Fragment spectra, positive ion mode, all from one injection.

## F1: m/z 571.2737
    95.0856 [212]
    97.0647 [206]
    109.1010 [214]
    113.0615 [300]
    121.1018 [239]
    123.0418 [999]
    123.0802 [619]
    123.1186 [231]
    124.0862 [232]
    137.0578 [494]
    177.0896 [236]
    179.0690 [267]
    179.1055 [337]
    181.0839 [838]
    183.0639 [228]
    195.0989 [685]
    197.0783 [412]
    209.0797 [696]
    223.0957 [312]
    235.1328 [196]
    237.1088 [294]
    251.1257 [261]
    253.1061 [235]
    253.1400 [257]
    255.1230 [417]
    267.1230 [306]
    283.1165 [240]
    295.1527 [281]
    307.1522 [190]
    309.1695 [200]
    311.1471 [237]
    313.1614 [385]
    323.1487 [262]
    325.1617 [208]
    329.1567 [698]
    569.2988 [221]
By mass alone: 109.1010 C8H13+, 95.0856 C7H11+. Eluted at 626 s.

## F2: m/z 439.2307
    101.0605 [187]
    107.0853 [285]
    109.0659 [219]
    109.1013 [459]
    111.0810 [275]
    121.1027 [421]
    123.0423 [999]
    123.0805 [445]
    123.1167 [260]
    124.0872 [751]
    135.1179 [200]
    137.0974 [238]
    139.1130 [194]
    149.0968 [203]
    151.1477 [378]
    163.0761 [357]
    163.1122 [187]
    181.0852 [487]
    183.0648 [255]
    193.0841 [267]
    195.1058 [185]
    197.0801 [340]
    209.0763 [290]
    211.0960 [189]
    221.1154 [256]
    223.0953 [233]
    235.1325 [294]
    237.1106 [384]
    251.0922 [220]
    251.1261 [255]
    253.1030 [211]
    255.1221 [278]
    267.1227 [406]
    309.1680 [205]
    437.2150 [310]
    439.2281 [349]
By mass alone: 139.1130 C9H15O+, 137.0974 C9H13O+, 135.1179 C10H15+, 124.0872 C6H10N3+, 123.1167 C9H15+, 109.1013 C8H13+, 109.0659 C7H9O+, 107.0853 C8H11+, 101.0605 C5H9O2+. Eluted at 627 s.

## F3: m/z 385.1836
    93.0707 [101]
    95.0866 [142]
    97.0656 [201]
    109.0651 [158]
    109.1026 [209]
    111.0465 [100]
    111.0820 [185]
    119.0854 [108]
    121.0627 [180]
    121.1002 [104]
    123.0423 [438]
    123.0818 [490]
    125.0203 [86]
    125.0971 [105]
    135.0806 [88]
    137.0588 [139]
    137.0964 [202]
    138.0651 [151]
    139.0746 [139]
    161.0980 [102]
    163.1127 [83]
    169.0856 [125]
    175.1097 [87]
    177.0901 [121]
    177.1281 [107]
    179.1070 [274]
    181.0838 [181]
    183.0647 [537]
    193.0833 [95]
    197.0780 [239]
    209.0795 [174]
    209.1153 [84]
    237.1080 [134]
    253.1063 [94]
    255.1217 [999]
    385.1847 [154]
Best ion formula, uncertain: C17H30NaO8+. This ion alone may not settle the call. Eluted at 624 s.
Annotated peaks: 93.0707 = C7H9+; 95.0866 = C7H11+; 97.0656 = C6H9O+; 109.0651 = C7H9O+; 109.1026 = C8H13+; 111.0820 = C7H11O+; 119.0854 = C9H11+; 121.0627 = C6H10NaO+; 125.0971 = C8H13O+; 135.0806 = C9H11O+; 137.0964 = C9H13O+; 139.0746 = C6H12NaO2+; 161.0980 = C11H13O+; 163.1127 = C11H15O+; 175.1097 = C10H16NaO+; 177.0901 = C9H14NaO2+; 177.1281 = C12H17O+; 179.1070 = C11H15O2+; 181.0838 = C8H14NaO3+; 183.0647 = C7H12NaO4+; 209.1153 = C10H18NaO3+; 253.1063 = C11H18NaO5+; 255.1217 = C11H20NaO5+; 385.1847 = C17H30NaO8+ precursor

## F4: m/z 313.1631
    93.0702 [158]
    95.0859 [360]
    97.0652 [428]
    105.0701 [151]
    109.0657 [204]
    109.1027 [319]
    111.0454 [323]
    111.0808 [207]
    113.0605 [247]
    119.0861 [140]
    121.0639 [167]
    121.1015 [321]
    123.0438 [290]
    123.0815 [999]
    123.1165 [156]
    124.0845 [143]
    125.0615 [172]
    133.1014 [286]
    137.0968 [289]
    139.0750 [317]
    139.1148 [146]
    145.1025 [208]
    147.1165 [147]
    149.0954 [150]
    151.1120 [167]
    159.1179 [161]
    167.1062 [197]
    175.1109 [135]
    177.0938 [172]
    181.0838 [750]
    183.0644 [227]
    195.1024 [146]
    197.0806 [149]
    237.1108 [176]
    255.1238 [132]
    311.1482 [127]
Best ion formula, uncertain: C14H26NaO6+. This ion alone may not settle the call. Eluted at 627 s.
Annotated peaks: 93.0702 = C7H9+; 95.0859 = C7H11+; 97.0652 = C6H9O+; 105.0701 = C8H9+; 109.0657 = C7H9O+; 109.1027 = C8H13+; 111.0454 = C6H7O2+; 111.0808 = C7H11O+; 113.0605 = C6H9O2+; 119.0861 = C9H11+; 121.0639 = C6H10NaO+; 123.1165 = C9H15+; 133.1014 = C10H13+; 137.0968 = C9H13O+; 145.1025 = C11H13+; 149.0954 = C8H14NaO+; 151.1120 = C10H15O+; 159.1179 = C12H15+; 167.1062 = C8H16NaO2+; 175.1109 = C10H16NaO+; 181.0838 = C8H14NaO3+; 183.0644 = C7H12NaO4+; 195.1024 = C11H15O3+; 237.1108 = C11H18NaO4+ (loss of C3H8O2)

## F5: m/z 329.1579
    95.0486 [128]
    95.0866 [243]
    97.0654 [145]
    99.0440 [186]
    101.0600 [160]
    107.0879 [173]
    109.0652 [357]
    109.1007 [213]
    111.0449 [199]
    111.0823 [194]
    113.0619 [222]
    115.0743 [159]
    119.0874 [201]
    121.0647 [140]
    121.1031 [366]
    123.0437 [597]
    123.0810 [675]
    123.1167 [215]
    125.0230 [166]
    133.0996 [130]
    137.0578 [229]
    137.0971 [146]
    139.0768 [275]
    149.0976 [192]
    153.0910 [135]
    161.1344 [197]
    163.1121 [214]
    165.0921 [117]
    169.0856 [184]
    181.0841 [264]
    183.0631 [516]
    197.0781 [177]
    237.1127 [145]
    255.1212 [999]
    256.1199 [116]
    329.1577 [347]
By mass alone: 149.0976 C10H13O+, 137.0971 C9H13O+, 123.1167 C9H15+, 111.0449 C6H7O2+, 95.0866 C7H11+. Eluted at 620 s.

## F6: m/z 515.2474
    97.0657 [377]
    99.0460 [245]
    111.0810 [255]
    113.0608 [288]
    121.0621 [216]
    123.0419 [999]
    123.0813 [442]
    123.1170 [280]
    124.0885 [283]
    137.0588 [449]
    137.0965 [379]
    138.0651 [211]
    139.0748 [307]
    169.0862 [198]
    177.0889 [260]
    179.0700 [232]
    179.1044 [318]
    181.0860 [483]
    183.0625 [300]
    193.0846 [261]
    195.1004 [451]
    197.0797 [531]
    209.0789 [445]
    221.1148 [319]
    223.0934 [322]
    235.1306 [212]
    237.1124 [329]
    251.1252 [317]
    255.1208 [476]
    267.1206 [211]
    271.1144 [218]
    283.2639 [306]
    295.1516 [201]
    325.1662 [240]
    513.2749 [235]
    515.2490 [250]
Best ion formula, uncertain: C21H35N6O9+. The call may need more than this one scan. Eluted at 622 s.
Annotated peaks: 97.0657 = C6H9O+; 111.0810 = C7H11O+; 113.0608 = C6H9O2+; 121.0621 = C3H9N2O3+; 123.1170 = C9H15+; 124.0885 = C6H10N3+; 137.0965 = C9H13O+; 139.0748 = C6H9N3O+•; 169.0862 = C9H13O3+; 179.0700 = C8H9N3O2+•; 181.0860 = C10H13O3+; 193.0846 = C7H9N6O+; 195.1004 = C7H11N6O+; 223.0934 = C7H15N2O6+; 515.2490 = C21H35N6O9+ precursor

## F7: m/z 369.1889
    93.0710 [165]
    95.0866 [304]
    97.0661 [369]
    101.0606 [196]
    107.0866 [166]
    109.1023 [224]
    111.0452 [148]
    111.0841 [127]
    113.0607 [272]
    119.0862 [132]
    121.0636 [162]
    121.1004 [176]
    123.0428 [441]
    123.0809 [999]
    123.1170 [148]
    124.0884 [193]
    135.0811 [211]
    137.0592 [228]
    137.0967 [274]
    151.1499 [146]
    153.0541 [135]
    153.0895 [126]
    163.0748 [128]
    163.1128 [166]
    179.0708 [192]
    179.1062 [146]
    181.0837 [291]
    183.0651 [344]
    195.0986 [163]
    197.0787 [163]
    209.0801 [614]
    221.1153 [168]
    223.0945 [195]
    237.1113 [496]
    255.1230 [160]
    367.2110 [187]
C17H30NaO7+; most likely C17H30O7 as [M+Na]+. No structure assigned. A better scan would help confirm this. Eluted at 620 s.
Annotated peaks: 93.0710 = C7H9+; 95.0866 = C7H11+; 97.0661 = C6H9O+; 101.0606 = C5H9O2+; 107.0866 = C8H11+; 109.1023 = C8H13+; 111.0452 = C6H7O2+; 113.0607 = C6H9O2+; 119.0862 = C9H11+; 121.0636 = C6H10NaO+; 123.1170 = C9H15+; 135.0811 = C9H11O+; 137.0967 = C9H13O+; 151.1499 = C11H19+; 153.0895 = C7H14NaO2+; 163.0748 = C8H12NaO2+; 163.1128 = C11H15O+; 179.0708 = C10H11O3+; 179.1062 = C9H16NaO2+; 181.0837 = C8H14NaO3+; 183.0651 = C9H11O4+; 221.1153 = C11H18NaO3+; 223.0945 = C10H16NaO4+; 237.1113 = C11H18NaO4+

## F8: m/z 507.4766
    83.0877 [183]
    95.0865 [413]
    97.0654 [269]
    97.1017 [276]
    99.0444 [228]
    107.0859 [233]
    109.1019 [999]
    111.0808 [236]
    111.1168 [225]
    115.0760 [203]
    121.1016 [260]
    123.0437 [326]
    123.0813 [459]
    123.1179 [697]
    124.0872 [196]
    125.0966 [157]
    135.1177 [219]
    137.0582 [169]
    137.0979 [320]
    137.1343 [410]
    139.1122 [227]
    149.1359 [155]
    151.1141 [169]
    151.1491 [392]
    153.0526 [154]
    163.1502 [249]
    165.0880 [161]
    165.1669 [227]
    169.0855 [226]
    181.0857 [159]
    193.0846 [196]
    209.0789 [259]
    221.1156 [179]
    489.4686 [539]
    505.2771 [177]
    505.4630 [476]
Ranked ion formulas (unconfirmed): C33H63O3+ (77% of fragment height). The first would be C33H62O3 as [M+H]+. Assuming C33H63O3+: assigned ions: 489.4686 C33H61O2+, 151.1491 C11H19+, 139.1122 C9H15O+, 135.1177 C10H15+, 125.0966 C8H13O+, 123.1179 C9H15+, 115.0760 C6H11O2+, 111.1168 C8H15+, 111.0808 C7H11O+, 109.1019 C8H13+, 107.0859 C8H11+, 99.0444 C5H7O2+, 97.1017 C7H13+, 97.0654 C6H9O+, 95.0865 C7H11+. Mass differences fit H2O to 489.4686. Eluted at 623 s.

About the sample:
Organism listed for the study: Homo sapiens
Instrument: maXis
Study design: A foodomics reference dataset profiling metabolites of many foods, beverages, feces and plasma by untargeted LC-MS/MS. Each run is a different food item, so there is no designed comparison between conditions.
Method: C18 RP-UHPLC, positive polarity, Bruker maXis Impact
Extract: ethanol
Data set: CIAO C18-LC-MS/MS Positive Polarity
MassIVE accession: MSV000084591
